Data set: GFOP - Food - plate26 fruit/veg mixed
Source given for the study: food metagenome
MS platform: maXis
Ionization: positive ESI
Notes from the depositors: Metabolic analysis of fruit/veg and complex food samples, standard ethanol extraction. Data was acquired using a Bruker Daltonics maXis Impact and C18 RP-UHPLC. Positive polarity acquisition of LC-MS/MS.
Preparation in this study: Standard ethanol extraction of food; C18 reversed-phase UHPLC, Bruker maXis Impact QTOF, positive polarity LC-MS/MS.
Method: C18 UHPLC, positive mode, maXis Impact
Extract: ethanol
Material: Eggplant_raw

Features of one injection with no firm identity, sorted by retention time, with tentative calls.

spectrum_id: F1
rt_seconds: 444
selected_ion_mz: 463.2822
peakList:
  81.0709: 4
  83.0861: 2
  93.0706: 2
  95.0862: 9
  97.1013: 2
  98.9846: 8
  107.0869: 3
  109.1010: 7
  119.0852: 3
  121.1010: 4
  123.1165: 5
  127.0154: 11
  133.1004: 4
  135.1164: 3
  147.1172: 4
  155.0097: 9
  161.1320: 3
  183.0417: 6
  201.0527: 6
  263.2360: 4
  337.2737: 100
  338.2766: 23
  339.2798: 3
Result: [M+H]+ of C23H43O7P; a weak lead is CCCCCC=CCC=CCCCCCCCC(=O)OCC(O)COP(=O)(O)OCC or something close to it. Class: Glycerophospholipids. (p = 0.53).
Candidates for C23H43O7P [M+H]+, with the chance of each: CCCCCC=CCC=CCCCCCCCC(=O)OCC(O)COP(=O)(O)OCC, p=41% | CCCCCC=CCC=CCCCCCCCC(=O)OC(CO)COP(=O)(O)OCC (in silico), p=5% | none of these, p=54%
Annotated peaks: 95.0862 C7H11+ | 98.9846 H4O4P+ | 109.1010 C8H13+ | 123.1165 C9H15+ | 127.0154 C2H8O4P+ | 155.0097 C3H8O5P+ | 183.0417 C5H12O5P+ | 201.0527 C5H14O6P+ | 263.2360 C18H31O+ | 337.2737 C21H37O3+

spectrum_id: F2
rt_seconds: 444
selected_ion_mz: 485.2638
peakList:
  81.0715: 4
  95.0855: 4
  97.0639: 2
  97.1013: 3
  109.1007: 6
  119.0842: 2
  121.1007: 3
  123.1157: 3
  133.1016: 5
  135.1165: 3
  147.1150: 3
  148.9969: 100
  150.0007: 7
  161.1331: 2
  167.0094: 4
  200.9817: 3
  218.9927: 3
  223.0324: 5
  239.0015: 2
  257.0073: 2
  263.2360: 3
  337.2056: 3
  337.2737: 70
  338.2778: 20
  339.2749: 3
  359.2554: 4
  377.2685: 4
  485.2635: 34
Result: [M+Na]+ of C23H43O7P; a weak lead is CCCCCC=CCC=CCCCCCCCC(=O)OCC(O)COP(=O)(O)OCC or something close to it. Class: Glycerophospholipids. (p = 0.52).
Candidates for C23H43O7P [M+Na]+, with the chance of each: CCCCCC=CCC=CCCCCCCCC(=O)OCC(O)COP(=O)(O)OCC, p=35% | CCCCCC=CCC=CCCCCCCCC(=O)OCC(O)COP(=O)(OC)OC (in silico), p=7% | none of these, p=58%
Annotated peaks: 109.1007 C8H13+ | 133.1016 C10H13+ | 148.9969 C2H7NaO4P+ | 223.0324 C5H13NaO6P+ | 337.2737 C21H37O3+ | 359.2554 C21H36NaO3+ | 377.2685 C23H37O4+ | 485.2635 C23H43NaO7P+ precursor

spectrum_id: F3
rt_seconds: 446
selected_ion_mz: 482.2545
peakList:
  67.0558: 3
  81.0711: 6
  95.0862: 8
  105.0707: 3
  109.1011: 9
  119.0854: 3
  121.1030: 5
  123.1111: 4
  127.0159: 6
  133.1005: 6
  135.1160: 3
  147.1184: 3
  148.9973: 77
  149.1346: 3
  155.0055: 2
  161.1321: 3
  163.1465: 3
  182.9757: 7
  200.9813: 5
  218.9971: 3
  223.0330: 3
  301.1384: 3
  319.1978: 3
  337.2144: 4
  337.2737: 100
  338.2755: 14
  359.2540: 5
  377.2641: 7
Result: Low-mass fragments fit 133.1005 C10H13+, 109.1011 C8H13+, 95.0862 C7H11+. No confident formula. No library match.

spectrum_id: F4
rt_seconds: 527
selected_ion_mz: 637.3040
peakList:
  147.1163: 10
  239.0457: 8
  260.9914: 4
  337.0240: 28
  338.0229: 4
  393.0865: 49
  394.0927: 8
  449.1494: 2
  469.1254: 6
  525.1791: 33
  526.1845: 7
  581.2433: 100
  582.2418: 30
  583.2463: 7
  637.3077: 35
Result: Ion formula probably C33H51O8P2+. (p = 0.58).
Candidates for C33H50O8P2 [M+H]+, with the chance of each: CC(C)(C)c1ccc(OP2(=O)OCC3(CO2)COP(=O)(Oc2ccc(C(C)(C)C)cc2C(C)(C)C)OC3)c(C(C)(C)C)c1, p=47% | none of these, p=53%
Annotated peaks: 147.1163 C11H15+ | 239.0457 C11H12O4P+ | 393.0865 C15H23O8P2+ | 525.1791 C25H35O8P2+ | 581.2433 C29H43O8P2+ | 637.3077 C33H51O8P2+ precursor

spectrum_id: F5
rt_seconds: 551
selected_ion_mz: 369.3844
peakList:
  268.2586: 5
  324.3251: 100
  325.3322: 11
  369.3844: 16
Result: [M+H]+ of C23H48N2O; a weak lead is Stearamidopropyl dimethylamine, CCCCCCCCCCCCCCCCCC(=O)NCCCN(C)C or something close to it. Class: Fatty Acyls. (p = 0.53).
Candidates for C23H48N2O [M+H]+, with the chance of each: Stearamidopropyl dimethylamine, CCCCCCCCCCCCCCCCCC(=O)NCCCN(C)C, p=48% | none of these, p=52%
Annotated peaks: 324.3251 C21H42NO+ | 369.3844 C23H49N2O+ precursor

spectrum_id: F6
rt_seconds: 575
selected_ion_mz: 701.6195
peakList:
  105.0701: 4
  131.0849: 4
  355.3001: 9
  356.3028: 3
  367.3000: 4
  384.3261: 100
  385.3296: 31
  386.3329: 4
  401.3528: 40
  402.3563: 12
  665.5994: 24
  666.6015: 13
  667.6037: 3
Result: Ion formula probably C44H81N2O4+. Class: Fatty Acyls. (p = 0.67).
Candidates for C44H80N2O4 [M+H]+, with the chance of each: CCCCCCC(O)CCCCCCCCCCC(=O)NCc1cccc(CNC(=O)CCCCCCCCCCC(O)CCCCCC)c1, p=28% | CCCCCCC(O)CCCCCCCCCCC(=O)NCc1ccc(CNC(=O)CCCCCCCCCCC(O)CCCCCC)cc1, p=17% | CCCCCCCC(O)CCCCCCCCCC(=O)NCc1cccc(CNC(=O)CCCCCCCCCC(O)CCCCCCC)c1, p=3% | none of these, p=52%
Annotated peaks: 355.3001 C25H39O+ | 384.3261 C26H42NO+ | 401.3528 C26H45N2O+ | 665.5994 C44H77N2O2+ | 666.6015 C44H78N2O2+•

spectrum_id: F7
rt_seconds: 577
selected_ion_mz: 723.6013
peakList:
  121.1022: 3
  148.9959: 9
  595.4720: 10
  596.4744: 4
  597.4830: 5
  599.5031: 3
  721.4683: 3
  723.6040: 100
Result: Ion C44H80N2NaO4+, likely [M+Na]+ of C44H80N2O4; structure open. Another ion of the same compound would help confirm this. (p = 0.70).
Annotated peaks: 148.9959 C4H2N2NaO3+ | 595.4720 C37H64NaO4+ | 723.6040 C44H80N2NaO4+ precursor

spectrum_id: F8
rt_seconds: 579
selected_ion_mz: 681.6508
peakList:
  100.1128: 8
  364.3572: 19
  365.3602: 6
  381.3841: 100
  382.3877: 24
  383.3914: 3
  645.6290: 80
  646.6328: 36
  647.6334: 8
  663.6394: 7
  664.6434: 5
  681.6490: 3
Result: [M+H]+ of C42H84N2O4; a weak lead is CCCCCCC(O)CCCCCCCCCCC(=O)NCCCCCCNC(=O)CCCCCCCCCCC(O)CCCCCC or something close to it. Class: Fatty Acyls. (p = 0.51).
Candidates for C42H84N2O4 [M+H]+, with the chance of each: CCCCCCC(O)CCCCCCCCCCC(=O)NCCCCCCNC(=O)CCCCCCCCCCC(O)CCCCCC, p=51% | CCCCCCCCC(O)CCCCCCCCC(=O)NCCCCCCNC(=O)CCCCCCCCC(O)CCCCCCCC, p=4% | none of these, p=45%
Annotated peaks: 100.1128 C6H14N+ | 364.3572 C24H46NO+ | 381.3841 C24H49N2O+ | 645.6290 C42H81N2O2+ | 663.6394 C42H83N2O3+ | 681.6490 C42H85N2O4+ precursor

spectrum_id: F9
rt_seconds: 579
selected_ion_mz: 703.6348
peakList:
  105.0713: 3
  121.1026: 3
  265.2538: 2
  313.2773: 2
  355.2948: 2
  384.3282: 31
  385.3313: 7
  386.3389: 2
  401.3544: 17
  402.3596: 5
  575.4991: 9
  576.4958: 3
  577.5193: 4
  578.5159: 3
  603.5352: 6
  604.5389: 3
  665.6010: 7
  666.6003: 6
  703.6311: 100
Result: Ion formula probably C44H83N2O4+. A better scan would help confirm this.

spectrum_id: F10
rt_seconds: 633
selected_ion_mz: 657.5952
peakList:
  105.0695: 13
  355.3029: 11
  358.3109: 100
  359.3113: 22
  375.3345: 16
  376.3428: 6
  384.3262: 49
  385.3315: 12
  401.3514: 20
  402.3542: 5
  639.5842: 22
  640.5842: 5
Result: Ion formula probably C42H77N2O3+. (p = 0.61).
Annotated peaks: 105.0695 C8H9+ | 358.3109 C24H40NO+ | 375.3345 C24H43N2O+ | 384.3262 C26H42NO+ | 401.3514 C26H45N2O+ | 639.5842 C42H75N2O2+

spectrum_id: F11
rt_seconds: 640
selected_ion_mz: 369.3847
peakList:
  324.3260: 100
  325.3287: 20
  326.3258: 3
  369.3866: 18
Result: [M+H]+ of C23H48N2O; a weak lead is Stearamidopropyl dimethylamine, CCCCCCCCCCCCCCCCCC(=O)NCCCN(C)C or something close to it. Class: Fatty Acyls. (p = 0.53).
Candidates for C23H48N2O [M+H]+, with the chance of each: Stearamidopropyl dimethylamine, CCCCCCCCCCCCCCCCCC(=O)NCCCN(C)C, p=48% | none of these, p=52%
Annotated peaks: 324.3260 C21H42NO+ | 369.3866 C23H49N2O+ precursor

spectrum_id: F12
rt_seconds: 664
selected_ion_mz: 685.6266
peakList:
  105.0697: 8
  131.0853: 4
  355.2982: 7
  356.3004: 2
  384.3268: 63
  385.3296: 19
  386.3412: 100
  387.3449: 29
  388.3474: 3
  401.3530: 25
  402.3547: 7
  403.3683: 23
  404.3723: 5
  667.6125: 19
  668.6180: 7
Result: Ion formula probably C44H81N2O3+. (p = 0.59).
Candidates for C44H80N2O3 [M+H]+, with the chance of each: CCCCCCCCCCCCCCCCCC(=O)NCc1cccc(CNC(=O)CCCCCCCCCCC(O)CCCCCC)c1, p=26% | none of these, p=74%
Annotated peaks: 105.0697 C8H9+ | 131.0853 C10H11+ | 355.2982 C25H39O+ | 384.3268 C26H42NO+ | 386.3412 C26H44NO+ | 401.3530 C26H45N2O+ | 403.3683 C26H47N2O+ | 667.6125 C44H79N2O2+

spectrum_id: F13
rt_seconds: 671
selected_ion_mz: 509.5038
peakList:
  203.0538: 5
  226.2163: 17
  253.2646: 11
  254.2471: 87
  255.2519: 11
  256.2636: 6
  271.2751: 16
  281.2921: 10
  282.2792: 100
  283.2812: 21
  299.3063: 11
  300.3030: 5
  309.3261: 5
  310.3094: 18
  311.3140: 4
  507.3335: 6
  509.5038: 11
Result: [M+H]+ of C32H64N2O2; a weak lead is N-[2-(tetradecanoylamino)ethyl]hexadecanamide, CCCCCCCCCCCCCCCC(=O)NCCNC(=O)CCCCCCCCCCCCC or something close to it. Class: Fatty Acyls. (p = 0.50).
Candidates for C32H64N2O2 [M+H]+, with the chance of each: N-[2-(tetradecanoylamino)ethyl]hexadecanamide, CCCCCCCCCCCCCCCC(=O)NCCNC(=O)CCCCCCCCCCCCC, p=50% | none of these, p=50%
Annotated peaks: 226.2163 C14H28NO+ | 253.2646 C16H33N2+ | 254.2471 C16H32NO+ | 256.2636 C16H34NO+ | 271.2751 C16H35N2O+ | 282.2792 C18H36NO+ | 299.3063 C18H39N2O+ | 309.3261 C20H41N2+ | 310.3094 C20H40NO+ | 509.5038 C32H65N2O2+ precursor

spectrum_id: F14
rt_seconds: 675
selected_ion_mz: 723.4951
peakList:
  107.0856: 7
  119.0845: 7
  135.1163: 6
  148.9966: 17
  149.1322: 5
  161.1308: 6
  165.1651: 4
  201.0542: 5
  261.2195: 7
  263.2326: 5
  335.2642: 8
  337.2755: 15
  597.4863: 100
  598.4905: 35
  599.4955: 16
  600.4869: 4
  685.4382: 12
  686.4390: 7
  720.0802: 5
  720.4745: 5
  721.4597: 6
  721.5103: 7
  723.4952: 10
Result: Ion C41H72O8P+, likely [M+H]+ of C41H71O8P; structure open. A better scan would help confirm this. (p = 0.80).
Candidates for C41H71O8P [M+H]+, with the chance of each: CCC=CCC=CCC=CCCCCCCCC(=O)OC(COC(=O)CCCCCCCC=CCC=CCCCCC)COP(=O)(O)OCC, p=23% | none of these, p=77%
Annotated peaks: 107.0856 C8H11+ | 119.0845 C9H11+ | 135.1163 C10H15+ | 149.1322 C11H17+ | 201.0542 C12H9O3+ | 261.2195 C18H29O+ | 723.4952 C41H72O8P+ precursor

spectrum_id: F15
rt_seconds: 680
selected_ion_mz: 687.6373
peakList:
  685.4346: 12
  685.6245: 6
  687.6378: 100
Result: The ion is C42H84N2NaO3+. Another ion of the same compound would help confirm this.

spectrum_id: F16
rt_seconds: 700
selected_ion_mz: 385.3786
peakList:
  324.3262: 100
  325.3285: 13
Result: Ion C23H49N2O2+, likely [M+H]+ of C23H48N2O2; structure open. (p = 0.93).
Candidates for C23H48N2O2 [M+H]+, with the chance of each: N,N-dimethyl-3-(octadecanoylamino)propan-1-amine oxide, CCCCCCCCCCCCCCCCCC(=O)NCCC[N+](C)(C)[O-], p=21% | none of these, p=79%
Annotated peaks: 324.3262 C21H42NO+

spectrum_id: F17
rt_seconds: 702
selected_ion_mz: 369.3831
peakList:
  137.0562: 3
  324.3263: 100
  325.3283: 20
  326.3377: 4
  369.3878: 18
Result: [M+H]+ of C23H48N2O; a weak lead is Stearamidopropyl dimethylamine, CCCCCCCCCCCCCCCCCC(=O)NCCCN(C)C or something close to it. Class: Fatty Acyls. (p = 0.53).
Candidates for C23H48N2O [M+H]+, with the chance of each: Stearamidopropyl dimethylamine, CCCCCCCCCCCCCCCCCC(=O)NCCCN(C)C, p=48% | none of these, p=52%
Annotated peaks: 324.3263 C21H42NO+ | 369.3878 C23H49N2O+ precursor

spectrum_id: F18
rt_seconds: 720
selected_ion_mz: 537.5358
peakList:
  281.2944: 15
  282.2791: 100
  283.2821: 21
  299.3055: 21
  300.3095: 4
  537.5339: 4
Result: [M+H]+ of C34H68N2O2; a weak lead is N-[2-(hexadecanoylamino)ethyl]hexadecanamide, CCCCCCCCCCCCCCCC(=O)NCCNC(=O)CCCCCCCCCCCCCCC or something close to it. Class: Fatty Acyls. (p = 0.68).
Candidates for C34H68N2O2 [M+H]+, with the chance of each: N-[2-(hexadecanoylamino)ethyl]hexadecanamide, CCCCCCCCCCCCCCCC(=O)NCCNC(=O)CCCCCCCCCCCCCCC, p=68% | none of these, p=32%
Annotated peaks: 281.2944 C18H37N2+ | 282.2791 C18H36NO+ | 299.3055 C18H39N2O+ | 537.5339 C34H69N2O2+ precursor

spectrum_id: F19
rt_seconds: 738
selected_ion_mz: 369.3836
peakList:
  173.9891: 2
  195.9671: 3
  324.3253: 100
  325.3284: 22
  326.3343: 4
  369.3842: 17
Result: [M+H]+ of C23H48N2O; a weak lead is Stearamidopropyl dimethylamine, CCCCCCCCCCCCCCCCCC(=O)NCCCN(C)C or something close to it. Class: Fatty Acyls. (p = 0.53).
Candidates for C23H48N2O [M+H]+, with the chance of each: Stearamidopropyl dimethylamine, CCCCCCCCCCCCCCCCCC(=O)NCCCN(C)C, p=48% | none of these, p=52%
Annotated peaks: 324.3253 C21H42NO+ | 369.3842 C23H49N2O+ precursor
